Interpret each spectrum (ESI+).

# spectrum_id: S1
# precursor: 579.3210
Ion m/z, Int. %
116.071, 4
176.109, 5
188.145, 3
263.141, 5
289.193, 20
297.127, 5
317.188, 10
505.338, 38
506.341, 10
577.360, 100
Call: Ion formula probably C32H43N4O6+. Some main peaks are unassigned, so the spectrum may be mixed. It comes off at 5.4 min.

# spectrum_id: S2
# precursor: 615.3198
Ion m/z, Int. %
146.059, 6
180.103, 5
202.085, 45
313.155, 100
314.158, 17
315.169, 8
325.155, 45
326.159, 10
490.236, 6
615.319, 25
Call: Likely Urobilinogen, CCC1=C(C)C(Cc2[nH]c(Cc3[nH]c(CC4NC(=O)C(C)=C4CC)c(C)c3CCC(=O)O)c(CCC(=O)O)c2C)NC1=O (C33H44N4O6, [M+Na]+). Class: Tetrapyrroles and derivatives. It comes off at 5.4 min.
Ranked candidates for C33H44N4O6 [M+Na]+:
Urobilinogen, CCC1=C(C)C(Cc2[nH]c(Cc3[nH]c(CC4NC(=O)C(C)=C4CC)c(C)c3CCC(=O)O)c(CCC(=O)O)c2C)NC1=O (0.72)
CCC1=C(C)C(Cc2[nH]c(Cc3[nH]c(CC4NC(=O)C(CC)=C4C)c(C)c3CCC(=O)O)c(CCC(=O)O)c2C)NC1=O (0.08)
other (0.20)
Peak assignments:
m/z 180.103 C10H14NO2+
m/z 615.319 C33H44N4NaO6+ precursor

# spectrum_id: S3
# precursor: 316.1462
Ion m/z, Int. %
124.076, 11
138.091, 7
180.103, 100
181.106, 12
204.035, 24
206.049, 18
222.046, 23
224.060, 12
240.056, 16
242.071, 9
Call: Reads as calcium adduct ion (CaC13H26NO5+). It comes off at 5.4 min.

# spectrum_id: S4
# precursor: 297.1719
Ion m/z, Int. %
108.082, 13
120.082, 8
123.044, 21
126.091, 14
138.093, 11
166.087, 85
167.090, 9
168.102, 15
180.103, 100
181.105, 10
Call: Fragments with one fitting formula: 108.082 C7H10N+. Formula candidates: C17H21N4O+ (87% of fragment height). It comes off at 5.4 min.

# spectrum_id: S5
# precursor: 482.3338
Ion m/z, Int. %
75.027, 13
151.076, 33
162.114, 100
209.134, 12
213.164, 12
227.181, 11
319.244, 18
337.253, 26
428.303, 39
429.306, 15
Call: Ion C27H48NO4S+, likely [M+H]+ of C27H47NO4S; structure open. Class: Steroids and steroid derivatives. This scan alone may not settle the call. It comes off at 5.6 min.
Ranked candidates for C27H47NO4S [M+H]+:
CSCCNC(=O)CCC(C)C1CCC2C3C(O)CC4CC(O)CCC4(C)C3CC(O)C12C (0.29)
CSCCNC(=O)CCC(C)C1CCC2C3C(O)C(O)C4CC(O)CCC4(C)C3CCC12C (0.11)
other (0.60)
Peak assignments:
m/z 75.027 C3H7S+
m/z 151.076 C9H11O2+
m/z 162.114 C7H16NO3+
m/z 213.164 C16H21+
m/z 227.181 C17H23+
m/z 337.253 C24H33O+ (C3H15NO3S lost)
m/z 428.303 C27H42NOS+ (3 H2O lost)

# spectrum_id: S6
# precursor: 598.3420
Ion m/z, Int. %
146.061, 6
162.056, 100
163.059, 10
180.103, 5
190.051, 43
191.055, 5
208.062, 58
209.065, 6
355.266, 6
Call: Formula candidates: C34H48NO8+ (98% of fragment height); C27H53NO11P+ (100% of fragment height). It comes off at 5.6 min.

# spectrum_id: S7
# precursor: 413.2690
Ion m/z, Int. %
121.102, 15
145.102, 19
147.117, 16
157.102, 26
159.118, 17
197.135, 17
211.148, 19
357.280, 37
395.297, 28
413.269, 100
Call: Ion C24H38NaO4+, likely [M+Na]+ of C24H38O4; structure open. Class: Steroids and steroid derivatives. It comes off at 5.6 min.
Ranked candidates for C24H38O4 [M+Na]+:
Apocholic acid, CC(CCC(=O)O)C1CCC2=C3CCC4CC(O)CCC4(C)C3CC(O)C21C (0.11)
3beta,7beta-Dihydroxychol-5-en-24-oic Acid, CC(CCC(=O)O)C1CCC2C3C(O)C=C4CC(O)CCC4(C)C3CCC12C (0.05)
other (0.84)
Peak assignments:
m/z 121.102 C9H13+
m/z 145.102 C11H13+
m/z 147.117 C11H15+
m/z 157.102 C12H13+
m/z 159.118 C12H15+
m/z 197.135 C15H17+
m/z 413.269 C24H38NaO4+ precursor

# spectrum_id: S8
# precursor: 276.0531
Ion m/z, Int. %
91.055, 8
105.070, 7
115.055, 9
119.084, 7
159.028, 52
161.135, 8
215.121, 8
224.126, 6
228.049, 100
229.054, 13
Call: Ion formula probably C14H14NOS2+. It comes off at 5.6 min.
Peak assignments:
m/z 91.055 C7H7+ (C7H7NOS2 lost)
m/z 105.070 C8H9+ (C6H5NOS2 lost)
m/z 115.055 C9H7+ (C5H7NOS2 lost)
m/z 119.084 C9H11+ (C5H3NOS2 lost)
m/z 159.028 C10H7S+ (C4H7NOS lost)
m/z 228.049 C13H10NOS+ (CH4S lost)

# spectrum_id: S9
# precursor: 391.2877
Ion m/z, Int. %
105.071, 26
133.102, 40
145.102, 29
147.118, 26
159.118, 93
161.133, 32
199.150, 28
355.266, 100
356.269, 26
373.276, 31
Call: Ion C24H39O4+, likely [M+H]+ of C24H38O4; structure open. Class: Steroids and steroid derivatives. This scan alone may not settle the call. It comes off at 5.6 min.
Ranked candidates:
CC(CCC(=O)O)C1CCC2C3CC(=O)C4CC(O)CCC4(C)C3CCC12C as [M+H]+ (0.14)
3beta,7beta-Dihydroxychol-5-en-24-oic Acid, CC(CCC(=O)O)C1CCC2C3C(O)C=C4CC(O)CCC4(C)C3CCC12C as [M+H]+ (0.06)
Muricholic acid, CC(CCC(=O)O)C1CCC2C3C(O)C(O)C4CC(O)CCC4(C)C3CCC12C as [M+H-H2O]+ (0.04)
12alpha-hydroxy-3-oxo-5beta-cholan-24-oate, CC(CCC(=O)O)C1CCC2C3CCC4CC(=O)CCC4(C)C3CC(O)C12C as [M+H]+ (0.03)
other (0.73)
Peak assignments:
m/z 105.071 C8H9+
m/z 133.102 C10H13+
m/z 145.102 C11H13+
m/z 147.118 C11H15+
m/z 159.118 C12H15+
m/z 161.133 C12H17+
m/z 199.150 C15H19+ (C9H20O4 lost)
m/z 355.266 C24H35O2+ (2 H2O lost)
m/z 373.276 C24H37O3+ (H2O lost)

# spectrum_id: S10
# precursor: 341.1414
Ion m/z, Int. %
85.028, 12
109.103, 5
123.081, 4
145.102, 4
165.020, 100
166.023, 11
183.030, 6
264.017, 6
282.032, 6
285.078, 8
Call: Tentatively 8-Prenylnaringenin, CC(C)=CCc1c(O)cc(O)c2c1OC(c1ccc(O)cc1)CC2=O (C20H20O5, [M+H]+). It comes off at 5.7 min.
Ranked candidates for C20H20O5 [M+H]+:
8-Prenylnaringenin, CC(C)=CCc1c(O)cc(O)c2c1OC(c1ccc(O)cc1)CC2=O (0.59)
6-Prenylnaringenin, CC(C)=CCc1c(O)cc2c(c1O)C(=O)CC(c1ccc(O)cc1)O2 (0.04)
other (0.37)
Peak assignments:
m/z 85.028 C4H5O2+
m/z 109.103 C8H13+
m/z 123.081 C8H11O+
m/z 145.102 C11H13+ (C9H8O5 lost)
m/z 165.020 C8H5O4+ (C12H16O lost)
m/z 183.030 C8H7O5+ (C12H14 lost)
m/z 285.078 C16H13O5+ (C4H8 lost)

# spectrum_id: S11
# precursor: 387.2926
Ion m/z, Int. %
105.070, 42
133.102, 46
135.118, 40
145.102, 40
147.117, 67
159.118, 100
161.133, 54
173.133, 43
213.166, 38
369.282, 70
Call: Likely COC(=O)CCC(C)C1CCC2C3C(O)C(O)C4CC(O)CCC4(C)C3CCC12C or a close isomer (C25H42O5, [M+H-2H2O]+). Class: Steroids and steroid derivatives. It comes off at 5.7 min.
Ranked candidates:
COC(=O)CCC(C)C1CCC2C3C(O)C(O)C4CC(O)CCC4(C)C3CCC12C as [M+H-2H2O]+ (0.23)
COC(=O)CCC(C)C1CCC2C3C(O)CC4(O)CC(O)CCC4(C)C3CCC12C as [M+H-2H2O]+ (0.08)
COC(=O)CCC(C)C1CCC2C3CC(=O)C4CC(O)CCC4(C)C3CCC12C as [M+H-H2O]+ (0.04)
other (0.65)
Peak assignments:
m/z 105.070 C8H9+
m/z 133.102 C10H13+
m/z 135.118 C10H15+
m/z 145.102 C11H13+
m/z 147.117 C11H15+
m/z 159.118 C12H15+
m/z 161.133 C12H17+
m/z 173.133 C13H17+
m/z 213.166 C16H21+ (C9H18O3 lost)
m/z 369.282 C25H37O2+ (H2O lost)

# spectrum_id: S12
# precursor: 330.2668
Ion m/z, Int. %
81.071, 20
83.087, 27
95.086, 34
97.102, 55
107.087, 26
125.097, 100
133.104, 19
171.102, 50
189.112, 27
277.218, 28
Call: Ion formula probably C18H36NO4+. This scan alone may not settle the call. It comes off at 5.7 min.
Peak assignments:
m/z 81.071 C6H9+
m/z 83.087 C6H11+
m/z 95.086 C7H11+
m/z 97.102 C7H13+
m/z 107.087 C8H11+
m/z 125.097 C8H13O+
m/z 171.102 C9H15O3+ (C9H21NO lost)
m/z 189.112 C9H17O4+ (C9H19N lost)
m/z 277.218 C18H29O2+ (2 H2O + NH3 lost)

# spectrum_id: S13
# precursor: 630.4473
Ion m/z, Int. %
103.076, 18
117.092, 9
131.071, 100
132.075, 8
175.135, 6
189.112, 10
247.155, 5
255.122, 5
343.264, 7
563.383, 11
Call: Ion C30H64NO12+, likely [M+NH4]+ of C30H60O12; structure open. It comes off at 5.7 min.
Ranked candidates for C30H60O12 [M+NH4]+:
CC(O)COC(C)COC(C)COC(C)COC(C)COC(C)COC(C)COC(C)COC(C)COC(C)C(=O)O (in silico) (0.17)
CC(O)COC(C)COC(C)COC(C)COC(C)COC(C)COC(C)COC(C)COC(C)COCCC(=O)O (0.06)
other (0.77)
Peak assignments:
m/z 103.076 C5H11O2+
m/z 117.092 C6H13O2+
m/z 131.071 C6H11O3+
m/z 175.135 C9H19O3+
m/z 189.112 C9H17O4+
m/z 247.155 C12H23O5+
m/z 255.122 C13H19O5+
m/z 343.264 C23H35O2+
m/z 563.383 C29H55O10+ (CH9NO2 lost)

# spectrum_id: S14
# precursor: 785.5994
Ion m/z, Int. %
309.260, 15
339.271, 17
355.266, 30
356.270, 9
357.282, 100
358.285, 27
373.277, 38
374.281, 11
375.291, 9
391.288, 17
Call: Ion formula C48H81O8+; adduct and structure open. This scan alone may not settle the call. It comes off at 5.8 min.
Ranked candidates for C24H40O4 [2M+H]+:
Deoxycholic acid, CC(CCC(=O)O)C1CCC2C3CCC4CC(O)CCC4(C)C3CC(O)C12C (0.30)
ChenoDeoxyCholic acid, CC(CCC(=O)O)C1CCC2C3C(O)CC4CC(O)CCC4(C)C3CCC12C (0.12)
Hyodeoxycholic acid, CC(CCC(=O)O)C1CCC2C3CC(O)C4CC(O)CCC4(C)C3CCC12C (0.05)
CC(CCC(=O)O)C1CCC2C3CCC4CC(O)CCC4(C)C3C(O)CC12C (0.04)
1beta,3alpha-Dihydroxy-5beta-cholan-24-oic Acid, CC(CCC(=O)O)C1CCC2C3CCC4CC(O)CC(O)C4(C)C3CCC12C (0.03)
other (0.46)
Peak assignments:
m/z 309.260 C23H33+
m/z 339.271 C24H35O+
m/z 355.266 C24H35O2+
m/z 357.282 C24H37O2+
m/z 373.277 C24H37O3+
m/z 375.291 C24H39O3+
m/z 391.288 C24H39O4+

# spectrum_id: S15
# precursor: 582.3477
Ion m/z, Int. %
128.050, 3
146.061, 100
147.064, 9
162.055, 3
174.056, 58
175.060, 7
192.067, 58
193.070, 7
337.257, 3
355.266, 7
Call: Formula candidates: C34H48NO7+ (100% of fragment height). It comes off at 5.8 min.

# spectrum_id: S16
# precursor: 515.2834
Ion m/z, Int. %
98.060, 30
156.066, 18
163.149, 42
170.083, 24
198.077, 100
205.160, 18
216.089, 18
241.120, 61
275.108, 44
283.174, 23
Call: Ion formula probably C26H43O10+. This scan alone may not settle the call. It comes off at 5.9 min.

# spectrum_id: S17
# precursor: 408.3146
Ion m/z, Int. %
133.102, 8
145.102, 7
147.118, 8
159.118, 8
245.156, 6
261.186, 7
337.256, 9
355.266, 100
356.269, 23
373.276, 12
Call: Tentatively 7alpha-hydroxy-3-oxo-5beta-cholan-24-oate, CC(CCC(=O)O)C1CCC2C3C(O)CC4CC(=O)CCC4(C)C3CCC12C or a related isomer (C24H38O4, [M+NH4]+). Class: Steroids and steroid derivatives. It comes off at 5.9 min.
Ranked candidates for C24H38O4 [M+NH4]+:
Apocholic acid, CC(CCC(=O)O)C1CCC2=C3CCC4CC(O)CCC4(C)C3CC(O)C21C (0.30)
7alpha-hydroxy-3-oxo-5beta-cholan-24-oate, CC(CCC(=O)O)C1CCC2C3C(O)CC4CC(=O)CCC4(C)C3CCC12C (0.12)
other (0.58)
Peak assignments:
m/z 133.102 C10H13+
m/z 145.102 C11H13+
m/z 147.118 C11H15+
m/z 159.118 C12H15+
m/z 261.186 C17H25O2+ (C7H17NO2 lost)
m/z 337.256 C24H33O+ (H9NO3 lost)
m/z 355.266 C24H35O2+ (2 H2O + NH3 lost)
m/z 373.276 C24H37O3+ (H2O + NH3 lost)

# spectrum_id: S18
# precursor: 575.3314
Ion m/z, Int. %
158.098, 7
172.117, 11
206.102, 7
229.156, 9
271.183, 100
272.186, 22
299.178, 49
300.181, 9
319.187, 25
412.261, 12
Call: No annotation. It comes off at 5.9 min.

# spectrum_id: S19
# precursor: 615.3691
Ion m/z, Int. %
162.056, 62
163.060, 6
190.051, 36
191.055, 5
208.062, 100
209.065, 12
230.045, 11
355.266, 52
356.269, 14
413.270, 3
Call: Ion formula probably C34H51N2O8+. Class: Steroids and steroid derivatives. It comes off at 5.9 min.
Peak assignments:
m/z 162.056 C9H8NO2+
m/z 190.051 C10H8NO3+
m/z 208.062 C10H10NO4+
m/z 230.045 C12H8NO4+
m/z 355.266 C24H35O2+

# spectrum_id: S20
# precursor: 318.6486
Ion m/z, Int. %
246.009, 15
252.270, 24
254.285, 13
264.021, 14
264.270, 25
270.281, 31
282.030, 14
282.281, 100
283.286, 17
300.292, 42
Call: Not annotated. It comes off at 6.0 min.

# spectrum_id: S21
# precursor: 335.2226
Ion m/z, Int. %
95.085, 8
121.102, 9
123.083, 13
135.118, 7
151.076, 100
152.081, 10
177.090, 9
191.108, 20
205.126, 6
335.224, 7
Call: Ion formula probably C20H31O4+. This scan alone may not settle the call. It comes off at 6.0 min.
Peak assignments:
m/z 95.085 C7H11+
m/z 121.102 C9H13+
m/z 135.118 C10H15+
m/z 151.076 C9H11O2+ (C11H20O2 lost)
m/z 177.090 C11H13O2+ (C9H18O2 lost)
m/z 191.108 C12H15O2+ (C8H16O2 lost)
m/z 335.224 C20H31O4+ precursor

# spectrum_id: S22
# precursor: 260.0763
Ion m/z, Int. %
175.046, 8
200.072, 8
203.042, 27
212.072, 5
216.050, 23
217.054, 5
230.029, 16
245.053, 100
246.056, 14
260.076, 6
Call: Ion C14H14NO2S+, likely [M+H]+ of C14H13NO2S; structure open. It comes off at 6.0 min.
Peak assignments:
m/z 200.072 C12H10NO2+ (C2H4S lost)
m/z 212.072 C13H10NO2+ (CH4S lost)
m/z 216.050 C12H10NOS+ (C2H4O lost)
m/z 230.029 C12H8NO2S+ (C2H6 lost)
m/z 260.076 C14H14NO2S+ precursor

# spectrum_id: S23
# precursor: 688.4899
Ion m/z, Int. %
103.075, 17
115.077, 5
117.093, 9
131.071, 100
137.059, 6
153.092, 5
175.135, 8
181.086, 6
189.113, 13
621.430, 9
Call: Ion C33H70NO13+, likely [M+NH4]+ of C33H66O13; structure open. This scan alone may not settle the call. It comes off at 6.0 min.
Ranked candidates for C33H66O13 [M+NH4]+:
CC(O)COC(C)COC(C)COC(C)COC(C)COC(C)COC(C)COC(C)COC(C)COC(C)COC(C)C(=O)O (in silico) (0.09)
CC(O)COC(C)COC(C)COC(C)COC(C)COC(C)COC(C)COC(C)COC(C)COC(C)COCCC(=O)O (0.04)
other (0.87)
Peak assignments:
m/z 103.075 C5H11O2+
m/z 115.077 C6H11O2+
m/z 117.093 C6H13O2+
m/z 131.071 C6H11O3+
m/z 137.059 C8H9O2+
m/z 153.092 C9H13O2+
m/z 175.135 C9H19O3+
m/z 181.086 C10H13O3+
m/z 189.113 C9H17O4+
m/z 621.430 C32H61O11+ (CH9NO2 lost)

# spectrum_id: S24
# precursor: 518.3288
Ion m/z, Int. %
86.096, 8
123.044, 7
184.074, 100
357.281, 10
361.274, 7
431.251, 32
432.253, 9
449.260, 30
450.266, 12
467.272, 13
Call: Ion C26H49NO7P+, likely [M+H]+ of C26H48NO7P; structure open. Class: Glycerophospholipids. It comes off at 6.1 min.
Peak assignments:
m/z 86.096 C5H12N+
m/z 357.281 C24H37O2+ (C2H12NO5P lost)
m/z 361.274 C23H37O3+ (C3H12NO4P lost)

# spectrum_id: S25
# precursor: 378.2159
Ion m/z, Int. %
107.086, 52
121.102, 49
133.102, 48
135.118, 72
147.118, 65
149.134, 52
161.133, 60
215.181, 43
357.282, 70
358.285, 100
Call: Fragments with one fitting formula: 149.134 C11H17+, 107.086 C8H11+. It comes off at 6.1 min.

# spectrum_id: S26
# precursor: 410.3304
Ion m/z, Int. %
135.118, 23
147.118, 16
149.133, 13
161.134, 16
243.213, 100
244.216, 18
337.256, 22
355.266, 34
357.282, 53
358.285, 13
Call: Ion formula C24H44NO4+; adduct and structure open. Some main peaks are unassigned, so the spectrum may be mixed. It comes off at 6.1 min.

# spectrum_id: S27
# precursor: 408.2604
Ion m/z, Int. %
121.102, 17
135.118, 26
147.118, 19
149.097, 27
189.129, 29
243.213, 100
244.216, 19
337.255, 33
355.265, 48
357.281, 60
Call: Fragments with one fitting formula: 135.118 C10H15+, 121.102 C9H13+. It comes off at 6.1 min.

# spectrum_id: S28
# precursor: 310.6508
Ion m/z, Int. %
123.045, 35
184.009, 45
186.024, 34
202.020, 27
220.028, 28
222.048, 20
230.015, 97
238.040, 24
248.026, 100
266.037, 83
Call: No annotation. It comes off at 6.2 min.

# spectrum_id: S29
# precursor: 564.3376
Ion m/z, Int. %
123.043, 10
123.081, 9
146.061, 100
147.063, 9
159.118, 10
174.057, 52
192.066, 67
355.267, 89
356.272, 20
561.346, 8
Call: Ion C34H46NO6+, likely [M+H]+ of C34H45NO6; structure open. Class: Steroids and steroid derivatives. It comes off at 6.2 min.
Ranked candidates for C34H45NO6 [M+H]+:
CC(CCC(=O)O)C1CCC2C3C(=O)CC4CC(OC(=O)CC5C(=O)Nc6ccccc65)CCC4(C)C3CCC12C (in silico) (0.19)
other (0.81)
Peak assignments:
m/z 123.081 C8H11O+
m/z 146.061 C9H8NO+
m/z 159.118 C12H15+
m/z 174.057 C10H8NO2+
m/z 192.066 C10H10NO3+
m/z 355.267 C24H35O2+

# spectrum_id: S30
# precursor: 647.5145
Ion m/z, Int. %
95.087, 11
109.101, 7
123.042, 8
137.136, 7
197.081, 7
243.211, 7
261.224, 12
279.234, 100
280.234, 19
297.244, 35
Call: Ion formula probably C36H71O9+. It comes off at 6.3 min.
Peak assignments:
m/z 95.087 C7H11+
m/z 109.101 C8H13+
m/z 197.081 C10H13O4+
m/z 243.211 C18H27+
m/z 261.224 C18H29O+
m/z 279.234 C18H31O2+
m/z 297.244 C18H33O3+

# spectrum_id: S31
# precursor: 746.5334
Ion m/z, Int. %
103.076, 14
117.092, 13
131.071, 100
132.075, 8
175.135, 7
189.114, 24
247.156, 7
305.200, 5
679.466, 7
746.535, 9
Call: Ion C36H76NO14+, likely [M+NH4]+ of C36H72O14; structure open. It comes off at 6.3 min.
Ranked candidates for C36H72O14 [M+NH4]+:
CC(O)COC(C)COC(C)COC(C)COC(C)COC(C)COC(C)COC(C)COC(C)COC(C)COC(C)COC(C)C(=O)O (in silico) (0.10)
CC(O)COC(C)COC(C)COC(C)COC(C)COC(C)COC(C)COC(C)COC(C)COC(C)COC(C)COCCC(=O)O (0.05)
other (0.85)
Peak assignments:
m/z 103.076 C5H11O2+
m/z 117.092 C6H13O2+
m/z 131.071 C6H11O3+
m/z 175.135 C9H19O3+
m/z 189.114 C9H17O4+
m/z 247.156 C12H23O5+
m/z 679.466 C35H67O12+ (CH9NO2 lost)
m/z 746.535 C36H76NO14+ precursor

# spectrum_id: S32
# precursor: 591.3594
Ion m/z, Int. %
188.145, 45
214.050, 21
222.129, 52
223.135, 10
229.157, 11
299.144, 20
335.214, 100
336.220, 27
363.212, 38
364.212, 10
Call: Ion formula probably C34H47N4O5+. It comes off at 6.3 min.
Peak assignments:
m/z 188.145 C13H18N+
m/z 214.050 C12H8NO3+
m/z 222.129 C16H16N+
m/z 299.144 C22H19O+
m/z 335.214 C22H27N2O+
m/z 363.212 C23H27N2O2+
m/z 364.212 C20H30NO5+

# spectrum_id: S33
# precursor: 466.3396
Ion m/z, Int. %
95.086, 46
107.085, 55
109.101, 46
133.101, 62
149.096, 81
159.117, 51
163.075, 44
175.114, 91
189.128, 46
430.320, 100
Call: Tentatively CSCCNC(=O)CCC(C)C1CCC2C3CCC4CC(O)CCC4(C)C3CC(O)C12C (C27H47NO3S, [M+H]+). Class: Steroids and steroid derivatives. This scan alone may not settle the call. It comes off at 6.3 min.
Ranked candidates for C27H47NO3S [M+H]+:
CSCCNC(=O)CCC(C)C1CCC2C3CCC4CC(O)CCC4(C)C3CC(O)C12C (0.51)
CSCCNC(=O)CCC(C)C1CCC2C3C(O)CC4CC(O)CCC4(C)C3CCC12C (0.06)
other (0.43)
Peak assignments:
m/z 95.086 C7H11+
m/z 107.085 C8H11+
m/z 109.101 C8H13+
m/z 133.101 C10H13+
m/z 149.096 C10H13O+
m/z 159.117 C12H15+
m/z 163.075 C10H11O2+
m/z 189.128 C13H17O+
m/z 430.320 C27H44NOS+ (2 H2O lost)

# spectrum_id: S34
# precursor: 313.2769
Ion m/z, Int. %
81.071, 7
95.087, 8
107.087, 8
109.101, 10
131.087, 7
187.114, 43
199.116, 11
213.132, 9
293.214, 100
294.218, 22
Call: Ion formula C19H37O3+; adduct and structure open. This scan alone may not settle the call. Some main peaks are unassigned, so the spectrum may be mixed. It comes off at 6.4 min.

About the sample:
Organism or sample type: Mus musculus
Mass spectrometer: maXis
Preparation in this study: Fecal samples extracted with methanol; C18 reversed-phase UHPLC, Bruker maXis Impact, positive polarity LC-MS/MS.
Material: feces
Method: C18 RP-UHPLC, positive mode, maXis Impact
Extract: methanol
Study: SEED Mouse Fecal
Repository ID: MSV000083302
